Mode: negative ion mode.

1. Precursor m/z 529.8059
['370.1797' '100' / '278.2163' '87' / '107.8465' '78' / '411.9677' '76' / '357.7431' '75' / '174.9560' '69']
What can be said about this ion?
Reads as inorganic or metal-containing ion. Retention time: 25.7 min. Energy setting: 30.

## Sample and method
Species named by the depositors: Reticulitermes speratus
Instrument: Q Exactive
Sample: isolate: QF_MT548; tissue: Queen food; organism: Reticulitermes speratus
